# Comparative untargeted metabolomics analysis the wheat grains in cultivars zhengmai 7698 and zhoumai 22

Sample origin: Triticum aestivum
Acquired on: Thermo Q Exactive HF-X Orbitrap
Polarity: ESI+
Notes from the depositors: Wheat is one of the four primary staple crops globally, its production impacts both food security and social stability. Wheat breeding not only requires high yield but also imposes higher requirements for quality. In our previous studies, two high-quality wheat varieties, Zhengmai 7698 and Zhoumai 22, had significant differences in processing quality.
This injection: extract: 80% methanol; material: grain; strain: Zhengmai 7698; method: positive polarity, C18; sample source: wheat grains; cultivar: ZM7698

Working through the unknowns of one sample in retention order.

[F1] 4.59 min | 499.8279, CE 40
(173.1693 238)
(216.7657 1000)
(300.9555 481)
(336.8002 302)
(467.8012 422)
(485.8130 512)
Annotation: Likely inorganic or metal-containing ion. (p = 0.65)

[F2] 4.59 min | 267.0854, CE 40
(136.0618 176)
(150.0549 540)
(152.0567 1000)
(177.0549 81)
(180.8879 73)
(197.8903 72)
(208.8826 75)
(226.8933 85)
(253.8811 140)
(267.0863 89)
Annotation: Composition C13H15O6+; not identified further. This scan alone may not settle the call. Much of the strong signal is not assigned to this ion. The spectrum may be mixed.

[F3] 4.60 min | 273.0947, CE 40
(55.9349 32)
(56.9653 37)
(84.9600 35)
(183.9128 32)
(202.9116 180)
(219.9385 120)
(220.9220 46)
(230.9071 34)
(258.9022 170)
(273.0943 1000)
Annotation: Likely inorganic or metal-containing ion. This scan alone may not settle the call. (p = 0.78)

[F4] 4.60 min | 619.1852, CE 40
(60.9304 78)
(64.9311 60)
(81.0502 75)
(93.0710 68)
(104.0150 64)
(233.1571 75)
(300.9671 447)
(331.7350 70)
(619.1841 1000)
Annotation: C24H36NaO17+; most likely C24H36O17 as [M+Na]+. No structure assigned. This scan alone may not settle the call. (p = 0.82).
Fragment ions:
- 619.1841 C24H36NaO17+ precursor
- 93.0710 C7H9+

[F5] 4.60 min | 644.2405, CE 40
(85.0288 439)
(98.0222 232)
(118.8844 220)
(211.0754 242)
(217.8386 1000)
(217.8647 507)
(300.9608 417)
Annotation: Tentative composition C25H42NO18+. This scan alone may not settle the call. Much of the strong signal is not assigned to this ion.

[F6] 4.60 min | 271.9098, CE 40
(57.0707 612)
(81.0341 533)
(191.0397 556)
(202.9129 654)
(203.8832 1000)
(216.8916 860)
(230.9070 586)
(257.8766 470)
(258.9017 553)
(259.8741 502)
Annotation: Likely inorganic or metal-containing ion. (p = 0.80) The spectrum may be mixed.

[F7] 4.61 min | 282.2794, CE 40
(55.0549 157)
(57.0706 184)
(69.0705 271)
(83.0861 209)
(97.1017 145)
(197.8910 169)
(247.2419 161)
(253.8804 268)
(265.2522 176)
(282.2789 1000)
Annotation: C18H36NO+; most likely C18H35NO as [M+H]+. No structure assigned. (p = 0.75).
Fragment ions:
- 282.2789 C18H36NO+ precursor
- 265.2522 C18H33O+ (NH3 lost)
- 247.2419 C18H31+ (H2O + NH3 lost)
- 97.1017 C7H13+ (C11H23NO lost)
- 83.0861 C6H11+ (C12H25NO lost)
- 69.0705 C5H9+
- 57.0706 C4H9+
- 55.0549 C4H7+

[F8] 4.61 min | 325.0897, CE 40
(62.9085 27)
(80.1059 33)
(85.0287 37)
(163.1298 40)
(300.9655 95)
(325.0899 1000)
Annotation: Tentative composition C13H18NaO8+. This scan alone may not settle the call.

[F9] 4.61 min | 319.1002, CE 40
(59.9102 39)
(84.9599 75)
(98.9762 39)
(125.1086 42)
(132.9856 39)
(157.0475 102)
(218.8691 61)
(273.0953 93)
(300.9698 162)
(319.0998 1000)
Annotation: Composition C11H20NaO9+; not identified further. This scan alone may not settle the call.

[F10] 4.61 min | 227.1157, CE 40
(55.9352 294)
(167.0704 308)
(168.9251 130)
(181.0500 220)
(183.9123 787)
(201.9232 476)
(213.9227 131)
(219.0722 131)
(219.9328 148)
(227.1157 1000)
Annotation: Composition C12H16N2NaO+; not identified further. Another ion of the same compound would help confirm this. Much of the strong signal is not assigned to this ion.

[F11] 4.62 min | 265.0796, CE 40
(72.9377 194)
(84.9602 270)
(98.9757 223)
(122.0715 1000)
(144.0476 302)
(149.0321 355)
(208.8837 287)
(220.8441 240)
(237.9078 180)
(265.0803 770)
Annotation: Composition C10H14N2NaO5+; not identified further. This scan alone may not settle the call. The spectrum may be mixed.

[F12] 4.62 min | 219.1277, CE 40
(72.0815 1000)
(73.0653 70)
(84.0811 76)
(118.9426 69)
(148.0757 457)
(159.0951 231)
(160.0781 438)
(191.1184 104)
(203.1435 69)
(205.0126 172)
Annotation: C8H19N4OS+; most likely C8H18N4OS as [M+H]+. No structure assigned. Class: Carboxylic acids and derivatives. This scan alone may not settle the call. (p = 0.84) The spectrum may be mixed.
Fragment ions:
- 159.0951 C7H15N2S+ (CH4N2O lost)
- 84.0811 C5H10N+ (C3H9N3OS lost)
- 73.0653 C4H9O+ (C4H10N4S lost)
- 72.0815 C4H10N+ (C4H9N3OS lost)

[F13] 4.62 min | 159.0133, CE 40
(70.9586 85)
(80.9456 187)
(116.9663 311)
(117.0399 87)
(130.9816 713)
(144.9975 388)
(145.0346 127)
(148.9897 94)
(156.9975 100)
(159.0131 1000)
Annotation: Likely inorganic or metal-containing ion. (p = 0.80) The spectrum may be mixed.

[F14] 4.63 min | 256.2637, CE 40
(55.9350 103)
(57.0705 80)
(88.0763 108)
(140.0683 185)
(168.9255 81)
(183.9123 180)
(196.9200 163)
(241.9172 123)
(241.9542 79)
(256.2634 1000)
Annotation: C16H34NO+; most likely C16H33NO as [M+H]+. No structure assigned. The spectrum may be mixed.

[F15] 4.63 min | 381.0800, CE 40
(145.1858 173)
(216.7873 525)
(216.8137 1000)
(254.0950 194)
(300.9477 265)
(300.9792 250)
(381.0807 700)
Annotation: Likely inorganic or metal-containing ion. (p = 0.65)

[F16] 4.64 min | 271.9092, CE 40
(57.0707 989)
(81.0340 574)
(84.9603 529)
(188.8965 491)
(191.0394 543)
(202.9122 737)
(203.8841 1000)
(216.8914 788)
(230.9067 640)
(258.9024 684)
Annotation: Likely inorganic or metal-containing ion. (p = 0.80) The spectrum may be mixed.

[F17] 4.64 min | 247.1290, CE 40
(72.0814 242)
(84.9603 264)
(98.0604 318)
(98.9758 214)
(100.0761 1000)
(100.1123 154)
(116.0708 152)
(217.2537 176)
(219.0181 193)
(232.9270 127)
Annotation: C10H19N2O5+; most likely C10H18N2O5 as [M+H]+. No structure assigned. (p = 0.81) The spectrum may be mixed.
Fragment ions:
- 116.0708 C5H10NO2+ (C5H9NO3 lost)
- 100.1123 C6H14N+ (C4H5NO5 lost)
- 100.0761 C5H10NO+ (C5H9NO4 lost)
- 98.0604 C5H8NO+ (C5H11NO4 lost)
- 72.0814 C4H10N+ (C6H9NO5 lost)

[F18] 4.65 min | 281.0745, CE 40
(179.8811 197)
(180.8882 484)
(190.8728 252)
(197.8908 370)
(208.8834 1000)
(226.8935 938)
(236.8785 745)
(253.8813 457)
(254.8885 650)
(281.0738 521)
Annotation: Likely inorganic or metal-containing ion. (p = 0.80) The spectrum may be mixed.

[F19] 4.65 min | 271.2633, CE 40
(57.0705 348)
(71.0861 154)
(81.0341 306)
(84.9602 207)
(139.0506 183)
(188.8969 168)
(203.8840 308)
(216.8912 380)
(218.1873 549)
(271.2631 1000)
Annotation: By mass alone: 71.0861 C5H11+, 57.0705 C4H9+.

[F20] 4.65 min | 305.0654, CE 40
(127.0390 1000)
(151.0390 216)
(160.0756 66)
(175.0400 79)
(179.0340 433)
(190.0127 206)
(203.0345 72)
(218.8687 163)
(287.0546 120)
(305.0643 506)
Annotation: Formula candidates: C15H13O7+ (53% of fragment height). If right, neutral C15H12O7, [M+H]+. Under C15H13O7+: assigned ions: 287.0546 C15H11O6+, 203.0345 C11H7O4+, 179.0340 C9H7O4+, 175.0400 C10H7O3+, 151.0390 C8H7O3+, 127.0390 C6H7O3+. The spectrum may be mixed.

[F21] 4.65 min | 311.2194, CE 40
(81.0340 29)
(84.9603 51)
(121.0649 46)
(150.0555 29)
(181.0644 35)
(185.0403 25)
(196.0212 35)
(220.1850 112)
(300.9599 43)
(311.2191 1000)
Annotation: Tentative composition C16H32NaO4+. Another ion of the same compound would help confirm this.

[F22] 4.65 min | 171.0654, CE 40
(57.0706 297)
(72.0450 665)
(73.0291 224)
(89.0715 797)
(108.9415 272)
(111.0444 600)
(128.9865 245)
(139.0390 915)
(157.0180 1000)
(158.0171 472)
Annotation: Composition C8H11O4+; not identified further. This scan alone may not settle the call. The spectrum may be mixed.

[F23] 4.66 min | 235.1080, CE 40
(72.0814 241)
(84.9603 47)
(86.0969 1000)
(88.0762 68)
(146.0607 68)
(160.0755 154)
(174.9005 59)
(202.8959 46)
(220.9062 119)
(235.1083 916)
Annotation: Tentative composition C12H15N2O3+. This scan alone may not settle the call. The spectrum may be mixed.

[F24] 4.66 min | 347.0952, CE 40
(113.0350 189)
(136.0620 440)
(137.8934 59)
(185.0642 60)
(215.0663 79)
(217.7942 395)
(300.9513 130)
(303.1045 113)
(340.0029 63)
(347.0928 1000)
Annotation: By mass alone: 136.0620 C5H6N5+, 113.0350 C4H5N2O2+.

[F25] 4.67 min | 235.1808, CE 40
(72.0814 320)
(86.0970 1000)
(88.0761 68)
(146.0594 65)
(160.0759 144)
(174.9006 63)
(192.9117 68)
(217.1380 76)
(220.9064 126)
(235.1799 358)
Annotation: C14H23N2O+; most likely C14H22N2O as [M+H]+. No structure assigned. (p = 0.89) The spectrum may be mixed.
Fragment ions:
- 235.1799 C14H23N2O+ precursor
- 88.0761 C4H10NO+ (C10H13N lost)
- 86.0970 C5H12N+ (C9H11NO lost)
- 72.0814 C4H10N+ (C10H13NO lost)

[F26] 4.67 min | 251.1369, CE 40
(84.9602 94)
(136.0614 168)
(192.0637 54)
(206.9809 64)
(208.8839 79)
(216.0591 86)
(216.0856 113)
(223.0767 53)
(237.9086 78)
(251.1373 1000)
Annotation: Composition C11H20N2NaO3+; not identified further. Another ion of the same compound would help confirm this.

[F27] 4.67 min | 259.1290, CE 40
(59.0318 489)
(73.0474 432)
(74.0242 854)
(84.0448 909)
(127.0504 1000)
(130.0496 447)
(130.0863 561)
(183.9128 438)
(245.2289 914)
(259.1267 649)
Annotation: Mass differences fit C5H7NO3 to 130.0863. By mass alone: 130.0496 C5H8NO3+, 127.0504 C5H7N2O2+, 84.0448 C4H6NO+, 74.0242 C2H4NO2+. The spectrum may be mixed.

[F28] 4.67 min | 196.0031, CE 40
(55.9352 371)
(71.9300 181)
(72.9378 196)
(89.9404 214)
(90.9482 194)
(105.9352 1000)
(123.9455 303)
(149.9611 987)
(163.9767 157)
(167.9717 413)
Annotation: Likely inorganic or metal-containing ion. (p = 0.80)

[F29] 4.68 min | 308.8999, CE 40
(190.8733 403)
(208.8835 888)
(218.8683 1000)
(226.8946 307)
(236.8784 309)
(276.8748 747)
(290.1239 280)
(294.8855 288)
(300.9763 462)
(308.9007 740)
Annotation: Likely inorganic or metal-containing ion. (p = 0.80)

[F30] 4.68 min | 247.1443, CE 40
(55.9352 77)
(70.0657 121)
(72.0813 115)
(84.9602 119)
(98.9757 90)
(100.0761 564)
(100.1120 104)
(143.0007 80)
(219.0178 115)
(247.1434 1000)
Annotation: Tentative composition C14H19N2O2+. This scan alone may not settle the call. (p = 0.81) The spectrum may be mixed.
Fragment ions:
- 247.1434 C14H19N2O2+ precursor
- 100.1120 C6H14N+ (C8H5NO2 lost)
- 100.0761 C5H10NO+ (C9H9NO lost)
- 72.0813 C4H10N+ (C10H9NO2 lost)
- 70.0657 C4H8N+ (C10H11NO2 lost)
